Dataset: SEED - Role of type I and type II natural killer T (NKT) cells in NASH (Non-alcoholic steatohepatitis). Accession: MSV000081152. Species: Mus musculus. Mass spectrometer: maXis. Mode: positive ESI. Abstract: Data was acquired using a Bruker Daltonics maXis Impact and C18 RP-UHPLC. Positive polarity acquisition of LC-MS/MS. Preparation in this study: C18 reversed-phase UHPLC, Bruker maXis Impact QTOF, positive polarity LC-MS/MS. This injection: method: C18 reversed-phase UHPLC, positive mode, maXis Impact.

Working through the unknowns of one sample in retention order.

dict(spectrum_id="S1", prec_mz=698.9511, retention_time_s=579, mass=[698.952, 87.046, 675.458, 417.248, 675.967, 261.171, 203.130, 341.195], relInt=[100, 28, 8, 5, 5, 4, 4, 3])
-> Reads as siloxane background ion. This scan alone may not settle the call.

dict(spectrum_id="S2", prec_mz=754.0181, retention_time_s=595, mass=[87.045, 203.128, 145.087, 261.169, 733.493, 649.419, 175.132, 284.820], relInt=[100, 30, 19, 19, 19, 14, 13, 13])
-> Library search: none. Formula: undetermined.

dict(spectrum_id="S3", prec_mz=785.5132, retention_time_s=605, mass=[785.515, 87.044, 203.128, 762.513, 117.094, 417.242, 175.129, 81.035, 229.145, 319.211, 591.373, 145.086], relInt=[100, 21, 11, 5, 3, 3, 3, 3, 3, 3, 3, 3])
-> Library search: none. Formula: undetermined.

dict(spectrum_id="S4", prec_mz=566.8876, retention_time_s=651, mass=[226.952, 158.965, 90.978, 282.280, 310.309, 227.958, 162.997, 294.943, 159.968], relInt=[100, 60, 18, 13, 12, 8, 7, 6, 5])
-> Reads as inorganic or metal-containing ion.

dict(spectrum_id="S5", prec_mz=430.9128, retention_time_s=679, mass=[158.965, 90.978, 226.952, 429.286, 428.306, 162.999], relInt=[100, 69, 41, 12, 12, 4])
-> Probably not a sample metabolite as such: salt cluster ion, C6H6O12Na7+.

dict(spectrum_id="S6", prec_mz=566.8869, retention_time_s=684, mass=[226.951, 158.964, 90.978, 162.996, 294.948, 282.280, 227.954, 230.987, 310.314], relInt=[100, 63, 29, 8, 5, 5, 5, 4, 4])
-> Reads as inorganic or metal-containing ion.

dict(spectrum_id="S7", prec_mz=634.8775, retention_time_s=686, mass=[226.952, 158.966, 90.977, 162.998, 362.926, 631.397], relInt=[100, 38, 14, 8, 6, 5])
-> Reads as inorganic or metal-containing ion.

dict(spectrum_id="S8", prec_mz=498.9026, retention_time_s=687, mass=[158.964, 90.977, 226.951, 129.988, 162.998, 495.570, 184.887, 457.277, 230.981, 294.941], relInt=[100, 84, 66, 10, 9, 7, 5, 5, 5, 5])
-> Probably not a sample metabolite as such: salt cluster ion, C7H3O10F6Na6+.

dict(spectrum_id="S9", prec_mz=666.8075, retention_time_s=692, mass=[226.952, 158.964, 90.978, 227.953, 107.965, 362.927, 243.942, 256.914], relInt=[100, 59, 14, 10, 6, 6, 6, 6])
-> Reads as inorganic or metal-containing ion.

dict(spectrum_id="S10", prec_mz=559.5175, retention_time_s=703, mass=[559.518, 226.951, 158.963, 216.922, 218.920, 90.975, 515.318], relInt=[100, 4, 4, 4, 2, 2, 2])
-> Composition C34H68N2NaO2+; not identified further. Another ion of the same compound would help confirm this.

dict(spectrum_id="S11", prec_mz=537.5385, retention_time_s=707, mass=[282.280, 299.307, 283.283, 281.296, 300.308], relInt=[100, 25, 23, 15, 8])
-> Tentatively N-[2-(hexadecanoylamino)ethyl]hexadecanamide, CCCCCCCCCCCCCCCC(=O)NCCNC(=O)CCCCCCCCCCCCCCC or a related isomer (C34H68N2O2, [M+H]+).
Structure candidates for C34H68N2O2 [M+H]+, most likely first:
0.68 N-[2-(hexadecanoylamino)ethyl]hexadecanamide, CCCCCCCCCCCCCCCC(=O)NCCNC(=O)CCCCCCCCCCCCCCC
0.32 other

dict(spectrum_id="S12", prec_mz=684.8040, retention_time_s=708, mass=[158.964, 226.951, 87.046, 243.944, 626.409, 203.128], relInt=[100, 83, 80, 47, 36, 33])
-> Reads as inorganic or metal-containing ion.

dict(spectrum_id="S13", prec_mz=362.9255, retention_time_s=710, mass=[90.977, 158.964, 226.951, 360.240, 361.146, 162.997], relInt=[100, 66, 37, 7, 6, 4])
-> Reads as inorganic or metal-containing ion.

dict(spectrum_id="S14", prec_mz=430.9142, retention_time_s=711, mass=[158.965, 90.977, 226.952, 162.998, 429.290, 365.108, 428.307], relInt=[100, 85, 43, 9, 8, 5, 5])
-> Probably not a sample metabolite as such: salt cluster ion, C6H6O12Na7+.

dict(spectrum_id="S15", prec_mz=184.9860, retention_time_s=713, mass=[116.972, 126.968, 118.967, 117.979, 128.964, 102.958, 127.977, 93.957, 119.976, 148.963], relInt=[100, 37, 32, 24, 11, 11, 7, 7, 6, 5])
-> Reads as inorganic or metal-containing ion.

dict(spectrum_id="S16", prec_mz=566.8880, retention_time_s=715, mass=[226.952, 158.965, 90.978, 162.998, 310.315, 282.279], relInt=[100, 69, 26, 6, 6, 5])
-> Reads as inorganic or metal-containing ion.

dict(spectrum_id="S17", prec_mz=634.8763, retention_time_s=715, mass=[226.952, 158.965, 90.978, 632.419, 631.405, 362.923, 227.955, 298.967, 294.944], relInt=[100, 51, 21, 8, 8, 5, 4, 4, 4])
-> Reads as inorganic or metal-containing ion.

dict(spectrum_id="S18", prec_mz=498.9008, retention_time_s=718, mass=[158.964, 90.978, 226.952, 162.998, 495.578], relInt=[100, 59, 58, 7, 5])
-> Probably not a sample metabolite as such: salt cluster ion, C7H3O10F6Na6+.

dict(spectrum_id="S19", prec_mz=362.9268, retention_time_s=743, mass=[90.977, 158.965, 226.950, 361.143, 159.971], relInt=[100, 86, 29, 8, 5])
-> Probably not a sample metabolite as such: salt cluster ion, C5H5O10Na6+.

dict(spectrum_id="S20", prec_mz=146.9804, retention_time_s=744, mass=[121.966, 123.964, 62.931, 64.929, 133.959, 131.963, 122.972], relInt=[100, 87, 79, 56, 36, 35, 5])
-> Reads as inorganic or metal-containing ion.

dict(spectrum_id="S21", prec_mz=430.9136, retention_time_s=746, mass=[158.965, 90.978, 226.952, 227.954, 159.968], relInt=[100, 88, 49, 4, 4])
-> Reads as inorganic or metal-containing ion.

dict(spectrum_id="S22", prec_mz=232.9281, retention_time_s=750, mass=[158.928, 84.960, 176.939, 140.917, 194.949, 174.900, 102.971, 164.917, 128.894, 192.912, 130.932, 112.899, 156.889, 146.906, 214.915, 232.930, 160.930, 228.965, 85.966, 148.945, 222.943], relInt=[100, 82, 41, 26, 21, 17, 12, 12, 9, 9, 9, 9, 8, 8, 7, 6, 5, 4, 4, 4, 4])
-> Reads as inorganic or metal-containing ion.

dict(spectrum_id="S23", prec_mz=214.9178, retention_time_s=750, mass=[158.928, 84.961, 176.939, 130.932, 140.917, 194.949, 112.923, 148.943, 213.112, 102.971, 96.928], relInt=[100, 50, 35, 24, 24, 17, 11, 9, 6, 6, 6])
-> Reads as inorganic or metal-containing ion.
